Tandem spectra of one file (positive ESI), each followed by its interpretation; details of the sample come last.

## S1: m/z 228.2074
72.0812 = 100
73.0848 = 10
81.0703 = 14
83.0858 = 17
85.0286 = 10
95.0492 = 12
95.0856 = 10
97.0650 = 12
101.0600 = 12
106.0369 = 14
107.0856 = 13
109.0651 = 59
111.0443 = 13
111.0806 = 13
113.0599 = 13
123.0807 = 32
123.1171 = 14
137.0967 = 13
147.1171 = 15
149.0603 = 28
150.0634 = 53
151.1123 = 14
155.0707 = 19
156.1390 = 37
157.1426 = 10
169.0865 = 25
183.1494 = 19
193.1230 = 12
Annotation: Tentative composition C12H26N3O+. A better scan would help confirm this. Elutes at 193 s.
Peak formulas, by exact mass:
  72.0812: C4H10N+
  81.0703: C6H9+
  83.0858: C6H11+
  95.0492: C6H7O+
  95.0856: C7H11+
  97.0650: C6H9O+
  107.0856: C8H11+
  109.0651: C7H9O+
  111.0806: C7H11O+
  123.1171: C9H15+
  156.1390: C9H18NO+ (C3H8N2 lost)
  183.1494: C10H19N2O+ (C2H7N lost)

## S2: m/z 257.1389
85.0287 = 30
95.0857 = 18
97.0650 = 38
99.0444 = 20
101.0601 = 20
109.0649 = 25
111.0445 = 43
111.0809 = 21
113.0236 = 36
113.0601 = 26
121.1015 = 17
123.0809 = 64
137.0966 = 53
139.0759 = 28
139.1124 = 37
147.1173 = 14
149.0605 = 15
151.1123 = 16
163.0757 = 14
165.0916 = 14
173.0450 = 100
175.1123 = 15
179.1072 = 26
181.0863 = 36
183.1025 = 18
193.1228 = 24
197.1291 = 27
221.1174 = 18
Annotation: Ion C13H21O5+, likely [M+H]+ of C13H20O5; structure open. A better scan would help confirm this. Elutes at 181 s.
Peak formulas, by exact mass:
  85.0287: C4H5O2+
  95.0857: C7H11+
  97.0650: C6H9O+
  99.0444: C5H7O2+
  101.0601: C5H9O2+
  109.0649: C7H9O+
  111.0445: C6H7O2+
  111.0809: C7H11O+
  113.0236: C5H5O3+
  113.0601: C6H9O2+
  121.1015: C9H13+
  137.0966: C9H13O+
  139.0759: C8H11O2+
  139.1124: C9H15O+
  147.1173: C11H15+
  151.1123: C10H15O+
  163.0757: C10H11O2+ (C3H10O3 lost)
  165.0916: C10H13O2+ (C3H8O3 lost)
  173.0450: C7H9O5+ (C6H12 lost)
  175.1123: C12H15O+ (CH6O4 lost)
  179.1072: C11H15O2+ (C2H6O3 lost)
  181.0863: C10H13O3+ (C3H8O2 lost)
  183.1025: C10H15O3+ (C3H6O2 lost)
  193.1228: C12H17O2+ (CH2O2 + H2O lost)
  221.1174: C13H17O3+ (2 H2O lost)

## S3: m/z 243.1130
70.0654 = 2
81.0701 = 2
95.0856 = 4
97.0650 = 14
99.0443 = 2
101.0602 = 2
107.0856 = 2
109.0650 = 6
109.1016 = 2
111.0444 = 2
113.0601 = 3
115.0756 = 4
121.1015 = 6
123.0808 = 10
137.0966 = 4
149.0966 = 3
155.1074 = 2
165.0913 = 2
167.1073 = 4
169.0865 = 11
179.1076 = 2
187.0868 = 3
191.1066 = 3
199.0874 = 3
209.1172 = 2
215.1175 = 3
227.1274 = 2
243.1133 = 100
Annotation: Ion C14H15N2O2+, likely [M+H]+ of C14H14N2O2; structure open. Elutes at 186 s.
Peak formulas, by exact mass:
  70.0654: C4H8N+
  81.0701: C6H9+
  95.0856: C7H11+
  97.0650: C6H9O+
  99.0443: C5H7O2+
  101.0602: C5H9O2+
  107.0856: C8H11+
  109.0650: C7H9O+
  111.0444: C6H7O2+
  113.0601: C6H9O2+
  115.0756: C6H11O2+
  149.0966: C10H13O+ (C4H2N2O lost)
  165.0913: C10H13O2+ (C4H2N2 lost)
  187.0868: C11H11N2O+ (C3H4O lost)
  199.0874: C12H11N2O+ (C2H4O lost)
  215.1175: C13H15N2O+ (CO lost)
  243.1133: precursor

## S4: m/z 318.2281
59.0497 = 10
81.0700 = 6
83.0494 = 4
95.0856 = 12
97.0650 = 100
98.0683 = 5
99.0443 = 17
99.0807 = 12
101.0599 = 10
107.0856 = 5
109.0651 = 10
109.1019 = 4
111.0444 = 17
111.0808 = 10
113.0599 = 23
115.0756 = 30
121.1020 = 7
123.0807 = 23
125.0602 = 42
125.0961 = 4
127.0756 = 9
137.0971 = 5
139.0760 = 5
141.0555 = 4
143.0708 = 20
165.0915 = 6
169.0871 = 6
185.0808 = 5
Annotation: Ion C16H32NO5+, likely [M+NH4]+ of C16H28O5; structure open. Elutes at 194 s.
Peak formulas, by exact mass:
  59.0497: C3H7O+
  81.0700: C6H9+
  95.0856: C7H11+
  97.0650: C6H9O+
  99.0443: C5H7O2+
  99.0807: C6H11O+
  101.0599: C5H9O2+
  107.0856: C8H11+
  109.0651: C7H9O+
  109.1019: C8H13+
  111.0444: C6H7O2+
  111.0808: C7H11O+
  113.0599: C6H9O2+
  115.0756: C6H11O2+
  121.1020: C9H13+
  125.0602: C7H9O2+
  125.0961: C8H13O+
  127.0756: C7H11O2+
  137.0971: C9H13O+
  139.0760: C8H11O2+
  143.0708: C7H11O3+
  165.0915: C10H13O2+
  169.0871: C9H13O3+

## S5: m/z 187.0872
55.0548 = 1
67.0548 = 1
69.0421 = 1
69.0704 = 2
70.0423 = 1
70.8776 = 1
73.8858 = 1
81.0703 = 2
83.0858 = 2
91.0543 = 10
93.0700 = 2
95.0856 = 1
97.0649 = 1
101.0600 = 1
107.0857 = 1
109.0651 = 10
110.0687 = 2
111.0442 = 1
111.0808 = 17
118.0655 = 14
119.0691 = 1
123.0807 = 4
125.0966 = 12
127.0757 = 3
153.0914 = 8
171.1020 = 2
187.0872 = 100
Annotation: Tentative composition C11H11N2O+. Elutes at 197 s.

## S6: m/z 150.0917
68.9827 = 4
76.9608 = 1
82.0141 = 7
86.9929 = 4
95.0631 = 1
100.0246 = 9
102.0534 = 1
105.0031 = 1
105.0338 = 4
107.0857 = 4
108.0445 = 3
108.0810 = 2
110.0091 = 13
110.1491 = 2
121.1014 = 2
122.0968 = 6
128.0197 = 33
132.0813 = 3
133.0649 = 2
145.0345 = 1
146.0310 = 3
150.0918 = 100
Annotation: Composition C9H12NO+; not identified further. Elutes at 182 s.

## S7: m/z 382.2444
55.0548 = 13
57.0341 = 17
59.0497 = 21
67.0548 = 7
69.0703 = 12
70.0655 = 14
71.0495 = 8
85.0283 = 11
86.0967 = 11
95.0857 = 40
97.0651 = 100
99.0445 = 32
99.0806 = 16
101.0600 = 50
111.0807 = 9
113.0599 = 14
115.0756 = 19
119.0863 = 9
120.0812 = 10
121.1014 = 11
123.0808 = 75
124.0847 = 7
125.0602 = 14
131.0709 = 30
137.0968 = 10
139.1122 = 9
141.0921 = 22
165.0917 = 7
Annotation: Ion C17H36NO8+, likely [M+NH4]+ of C17H32O8; structure open. Elutes at 195 s.
Peak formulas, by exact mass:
  55.0548: C4H7+
  57.0341: C3H5O+
  59.0497: C3H7O+
  67.0548: C5H7+
  69.0703: C5H9+
  71.0495: C4H7O+
  85.0283: C4H5O2+
  95.0857: C7H11+
  97.0651: C6H9O+
  99.0445: C5H7O2+
  99.0806: C6H11O+
  101.0600: C5H9O2+
  111.0807: C7H11O+
  113.0599: C6H9O2+
  115.0756: C6H11O2+
  119.0863: C9H11+
  121.1014: C9H13+
  125.0602: C7H9O2+
  131.0709: C6H11O3+
  137.0968: C9H13O+
  139.1122: C9H15O+
  141.0921: C8H13O2+
  165.0917: C10H13O2+

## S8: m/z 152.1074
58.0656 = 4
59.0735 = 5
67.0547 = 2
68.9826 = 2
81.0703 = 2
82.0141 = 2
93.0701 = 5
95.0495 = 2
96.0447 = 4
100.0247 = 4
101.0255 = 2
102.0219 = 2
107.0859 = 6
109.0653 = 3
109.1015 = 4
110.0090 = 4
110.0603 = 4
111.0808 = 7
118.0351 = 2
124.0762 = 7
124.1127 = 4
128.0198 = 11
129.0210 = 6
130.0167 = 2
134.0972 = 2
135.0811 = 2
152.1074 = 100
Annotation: Composition C9H14NO+; not identified further. Elutes at 181 s.
Peak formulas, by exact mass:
  58.0656: C3H8N+ (C6H6O lost)
  67.0547: C5H7+ (C4H7NO lost)
  81.0703: C6H9+ (C3H5NO lost)
  93.0701: C7H9+ (C2H5NO lost)
  95.0495: C6H7O+ (C3H7N lost)
  96.0447: C5H6NO+ (C4H8 lost)
  107.0859: C8H11+ (CH3NO lost)
  109.0653: C7H9O+ (C2H5N lost)
  109.1015: C8H13+ (HNCO lost)
  110.0603: C6H8NO+ (C3H6 lost)
  111.0808: C7H11O+ (C2H3N lost)
  124.0762: C7H10NO+ (C2H4 lost)
  124.1127: C8H14N+ (CO lost)
  134.0972: C9H12N+ (H2O lost)
  135.0811: C9H11O+ (NH3 lost)
  152.1074: precursor

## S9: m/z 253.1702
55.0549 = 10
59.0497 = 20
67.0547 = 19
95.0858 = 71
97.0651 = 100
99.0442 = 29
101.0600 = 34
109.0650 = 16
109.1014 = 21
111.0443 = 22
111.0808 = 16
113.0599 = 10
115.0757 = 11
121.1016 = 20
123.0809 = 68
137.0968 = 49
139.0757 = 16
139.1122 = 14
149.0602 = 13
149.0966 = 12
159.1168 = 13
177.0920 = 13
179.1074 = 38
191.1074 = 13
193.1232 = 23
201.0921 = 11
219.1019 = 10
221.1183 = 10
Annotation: By mass alone: 159.1168 C12H15+, 121.1016 C9H13+, 109.1014 C8H13+, 95.0858 C7H11+, 67.0547 C5H7+, 59.0497 C3H7O+, 55.0549 C4H7+. Elutes at 190 s.

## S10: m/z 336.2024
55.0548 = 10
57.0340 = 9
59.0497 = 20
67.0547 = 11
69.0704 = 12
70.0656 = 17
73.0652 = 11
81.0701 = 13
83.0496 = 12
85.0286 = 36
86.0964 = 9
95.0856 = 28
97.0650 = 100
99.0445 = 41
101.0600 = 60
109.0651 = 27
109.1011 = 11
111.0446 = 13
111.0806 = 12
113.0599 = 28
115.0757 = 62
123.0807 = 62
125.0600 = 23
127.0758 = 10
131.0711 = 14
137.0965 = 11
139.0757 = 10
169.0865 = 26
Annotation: Ion C15H30NO7+, likely [M+NH4]+ of C15H26O7; structure open. Elutes at 194 s.
Peak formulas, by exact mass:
  55.0548: C4H7+
  57.0340: C3H5O+
  59.0497: C3H7O+
  67.0547: C5H7+
  69.0704: C5H9+
  73.0652: C4H9O+
  81.0701: C6H9+
  83.0496: C5H7O+
  85.0286: C4H5O2+
  95.0856: C7H11+
  97.0650: C6H9O+
  99.0445: C5H7O2+
  101.0600: C5H9O2+
  109.0651: C7H9O+
  109.1011: C8H13+
  111.0446: C6H7O2+
  111.0806: C7H11O+
  113.0599: C6H9O2+
  115.0757: C6H11O2+
  125.0600: C7H9O2+
  127.0758: C7H11O2+
  131.0711: C6H11O3+
  137.0965: C9H13O+
  139.0757: C8H11O2+
  169.0865: C9H13O3+

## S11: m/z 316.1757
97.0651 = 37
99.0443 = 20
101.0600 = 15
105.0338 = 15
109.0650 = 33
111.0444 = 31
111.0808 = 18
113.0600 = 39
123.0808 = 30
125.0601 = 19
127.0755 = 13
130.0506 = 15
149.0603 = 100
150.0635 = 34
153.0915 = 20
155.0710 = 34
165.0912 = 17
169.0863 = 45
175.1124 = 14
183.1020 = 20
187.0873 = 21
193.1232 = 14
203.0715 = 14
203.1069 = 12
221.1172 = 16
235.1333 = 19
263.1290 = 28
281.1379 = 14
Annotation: Ion C15H26NO6+, likely [M+NH4]+ of C15H22O6; structure open. Elutes at 182 s.
Peak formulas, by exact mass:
  97.0651: C6H9O+
  99.0443: C5H7O2+
  101.0600: C5H9O2+
  105.0338: C7H5O+
  109.0650: C7H9O+
  111.0444: C6H7O2+
  111.0808: C7H11O+
  113.0600: C6H9O2+
  125.0601: C7H9O2+
  127.0755: C7H11O2+
  149.0603: C9H9O2+
  153.0915: C9H13O2+
  155.0710: C8H11O3+
  165.0912: C10H13O2+
  169.0863: C9H13O3+
  175.1124: C12H15O+
  183.1020: C10H15O3+
  193.1232: C12H17O2+
  203.0715: C12H11O3+
  203.1069: C13H15O2+
  221.1172: C13H17O3+ (C2H9NO3 lost)
  235.1333: C14H19O3+ (CH7NO3 lost)
  263.1290: C15H19O4+ (2 H2O + NH3 lost)
  281.1379: C15H21O5+ (H2O + NH3 lost)

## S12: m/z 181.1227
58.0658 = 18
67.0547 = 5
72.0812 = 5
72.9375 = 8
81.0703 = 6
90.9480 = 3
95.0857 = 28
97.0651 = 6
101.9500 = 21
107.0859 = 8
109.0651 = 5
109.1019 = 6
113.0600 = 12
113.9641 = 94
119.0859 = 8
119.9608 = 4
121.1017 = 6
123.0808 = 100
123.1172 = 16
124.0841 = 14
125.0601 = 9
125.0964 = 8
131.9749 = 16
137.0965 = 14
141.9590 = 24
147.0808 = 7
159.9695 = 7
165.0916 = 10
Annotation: Composition C11H17O2+; not identified further. A better scan would help confirm this. Much of the strong signal is not assigned to this ion. Elutes at 189 s.

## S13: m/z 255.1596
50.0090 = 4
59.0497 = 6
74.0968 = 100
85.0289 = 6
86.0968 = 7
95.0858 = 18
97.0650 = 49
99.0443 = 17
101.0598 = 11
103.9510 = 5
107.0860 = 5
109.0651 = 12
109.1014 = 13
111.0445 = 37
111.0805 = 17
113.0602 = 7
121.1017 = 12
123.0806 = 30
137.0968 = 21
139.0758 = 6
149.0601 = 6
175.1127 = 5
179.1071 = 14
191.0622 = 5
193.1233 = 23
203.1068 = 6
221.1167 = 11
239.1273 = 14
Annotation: Ion C14H23O4+, likely [M+H]+ of C14H22O4; structure open. Elutes at 194 s.
Peak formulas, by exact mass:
  59.0497: C3H7O+
  85.0289: C4H5O2+
  95.0858: C7H11+
  97.0650: C6H9O+
  99.0443: C5H7O2+
  101.0598: C5H9O2+
  107.0860: C8H11+
  109.0651: C7H9O+
  109.1014: C8H13+
  111.0445: C6H7O2+
  111.0805: C7H11O+
  113.0602: C6H9O2+
  121.1017: C9H13+
  137.0968: C9H13O+
  139.0758: C8H11O2+
  175.1127: C12H15O+ (C2H8O3 lost)
  179.1071: C11H15O2+ (C3H8O2 lost)
  193.1233: C12H17O2+ (C2H6O2 lost)
  203.1068: C13H15O2+ (CH8O2 lost)
  239.1273: C13H19O4+ (CH4 lost)

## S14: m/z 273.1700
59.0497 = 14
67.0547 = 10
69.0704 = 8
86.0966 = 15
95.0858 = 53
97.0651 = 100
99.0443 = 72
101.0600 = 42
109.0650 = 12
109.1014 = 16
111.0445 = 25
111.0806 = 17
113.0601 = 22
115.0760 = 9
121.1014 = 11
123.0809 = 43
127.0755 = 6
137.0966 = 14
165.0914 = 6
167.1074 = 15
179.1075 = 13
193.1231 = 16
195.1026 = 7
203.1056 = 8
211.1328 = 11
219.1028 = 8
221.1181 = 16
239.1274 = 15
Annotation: By mass alone: 167.1074 C10H15O2+, 137.0966 C9H13O+, 127.0755 C7H11O2+, 121.1014 C9H13+, 115.0760 C6H11O2+, 113.0601 C6H9O2+, 111.0806 C7H11O+, 111.0445 C6H7O2+, 109.1014 C8H13+, 109.0650 C7H9O+, 101.0600 C5H9O2+, 99.0443 C5H7O2+, 97.0651 C6H9O+, 95.0858 C7H11+, 86.0966 C5H12N+, 69.0704 C5H9+, 67.0547 C5H7+, 59.0497 C3H7O+. Elutes at 189 s.

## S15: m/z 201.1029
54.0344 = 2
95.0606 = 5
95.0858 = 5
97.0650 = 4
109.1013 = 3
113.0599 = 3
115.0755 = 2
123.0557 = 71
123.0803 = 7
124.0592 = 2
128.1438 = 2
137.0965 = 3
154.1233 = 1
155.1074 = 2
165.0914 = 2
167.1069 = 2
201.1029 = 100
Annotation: Ion C12H13N2O+, likely [M+H]+ of C12H12N2O; structure open. Elutes at 184 s.
Peak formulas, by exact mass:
  95.0606: C5H7N2+
  97.0650: C6H9O+
  123.0557: C6H7N2O+ (C6H6 lost)
  201.1029: precursor

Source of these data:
Source: Homo sapiens
Acquired on: Q Exactive
Preparation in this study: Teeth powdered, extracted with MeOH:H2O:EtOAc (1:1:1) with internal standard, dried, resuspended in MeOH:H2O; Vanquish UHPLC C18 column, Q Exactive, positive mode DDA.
Material: tooth crown (enamel and dentin)
Method: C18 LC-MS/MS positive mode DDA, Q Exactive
Treatment: peroxymonosulfate bleaching
Title: phase 3 300 human teeth samples
